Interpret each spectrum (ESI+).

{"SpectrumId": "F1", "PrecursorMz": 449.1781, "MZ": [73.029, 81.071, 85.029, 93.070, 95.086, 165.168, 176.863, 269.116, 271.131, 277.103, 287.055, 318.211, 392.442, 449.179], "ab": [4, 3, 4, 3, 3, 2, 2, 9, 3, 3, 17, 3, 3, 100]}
Ion formula probably C21H30NaO9+. Collision energy 27.5.

{"SpectrumId": "F2", "PrecursorMz": 449.1782, "MZ": [57.071, 85.029, 85.065, 93.070, 94.074, 105.070, 131.085, 205.159, 206.163, 233.153, 234.157, 251.163, 252.168, 449.178], "ab": [16, 4, 14, 29, 8, 12, 8, 6, 5, 11, 8, 10, 8, 100], "label": ["C4H9+", "C4H5O2+", "C5H9O+", "C7H9+", "", "C8H9+", "C10H11+", "C14H21O+", "", "C15H21O2+", "", "", "", "C21H30NaO9+ precursor"]}
Ion formula probably C21H30NaO9+. (p = 0.80). Collision energy 27.5.

{"SpectrumId": "F3", "PrecursorMz": 449.2378, "MZ": [55.055, 59.050, 69.070, 81.034, 81.070, 83.050, 85.029, 95.086, 101.060, 111.117, 121.101, 139.112, 177.091, 287.055], "ab": [29, 11, 11, 22, 8, 29, 8, 10, 100, 8, 19, 39, 21, 29], "label": ["C4H7+", "C3H7O+", "C5H9+", "C5H5O+", "C6H9+", "C5H7O+", "C4H5O2+", "C7H11+", "C5H9O2+", "C8H15+", "C9H13+", "C9H15O+", "C11H13O2+", ""]}
Ion formula probably C21H37O10+. (p = 0.81). Collision energy 27.5.

{"SpectrumId": "F4", "PrecursorMz": 450.2334, "MZ": [57.034, 67.055, 85.029, 91.055, 93.070, 95.086, 105.070, 107.086, 109.101, 119.086, 157.101, 217.122, 235.133, 253.143], "ab": [18, 30, 100, 20, 31, 39, 18, 25, 23, 19, 22, 23, 27, 19], "label": ["C3H5O+", "C5H7+", "C4H5O2+", "C7H7+", "C7H9+", "C7H11+", "C8H9+", "C8H11+", "C8H13+", "C9H11+", "C12H13+", "C14H17O2+", "C14H19O3+", "C14H21O4+"]}
Ion formula probably C20H36NO10+. (p = 0.59). Collision energy 27.5.

{"SpectrumId": "F5", "PrecursorMz": 449.1780, "MZ": [55.936, 57.071, 95.086, 119.086, 133.065, 137.060, 147.045, 171.159, 181.191, 345.132, 363.147, 408.143, 427.161, 449.178], "ab": [2, 3, 3, 2, 2, 10, 4, 2, 2, 3, 2, 3, 10, 100], "label": ["", "C4H9+", "C7H11+", "C9H11+", "C9H9O+", "C8H9O2+", "C9H7O2+", "", "", "C17H22NaO6+", "", "", "", "C21H30NaO9+ precursor"]}
Ion formula probably C21H30NaO9+. (p = 0.72). Collision energy 27.5.

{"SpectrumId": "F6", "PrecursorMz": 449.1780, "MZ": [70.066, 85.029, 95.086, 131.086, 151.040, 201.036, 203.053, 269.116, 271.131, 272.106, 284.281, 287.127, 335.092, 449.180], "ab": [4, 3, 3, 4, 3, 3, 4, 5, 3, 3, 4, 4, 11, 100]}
Mass differences fit C6H10O5 to 287.127, C6H12O6 to 269.116. Low-mass fragments fit 131.086 C10H11+. Collision energy 27.5.

{"SpectrumId": "F7", "PrecursorMz": 449.1554, "MZ": [84.045, 101.071, 123.044, 130.050, 139.039, 147.045, 147.076, 151.039, 181.050, 303.086], "ab": [63, 8, 19, 85, 7, 12, 100, 46, 4, 27], "label": ["C4H6NO+", "C4H9N2O+", "C7H7O2+", "C5H8NO3+", "C7H7O3+", "C9H7O2+", "C5H11N2O3+", "C8H7O3+", "C9H9O4+", "C16H15O6+"]}
C21H25N2O9+; most likely C21H24N2O9 as [M+H]+. No structure assigned. (p = 0.87). Collision energy 27.5.
Ranked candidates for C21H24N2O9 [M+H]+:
- NC(=O)CCC(NCc1c(O)cc(O)c2c1OC(c1ccc(O)c(O)c1)C(O)C2)C(=O)O (in silico) (0.15)
- something else (0.85)

{"SpectrumId": "F8", "PrecursorMz": 448.2541, "MZ": [79.055, 83.050, 91.055, 93.070, 105.070, 107.086, 131.086, 149.096, 151.076, 177.091, 195.102, 205.159, 233.153, 251.164], "ab": [22, 75, 31, 35, 57, 85, 24, 52, 25, 48, 43, 49, 67, 100], "label": ["C6H7+", "C5H7O+", "C7H7+", "C7H9+", "C8H9+", "C8H11+", "C10H11+", "C10H13O+", "C9H11O2+", "C11H13O2+", "C11H15O3+", "C14H21O+", "C15H21O2+", "C15H23O3+"]}
C21H38NO9+; most likely C21H34O9 as [M+NH4]+. No structure assigned. Likely class: Prenol lipids. (p = 0.86). Collision energy 27.5.

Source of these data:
Source given for the study: Ginkgo biloba
Mass spectrometer: Q Exactive
Title: Reference metabolome of Ginkgo biloba, several tissues, redundant spectra removed
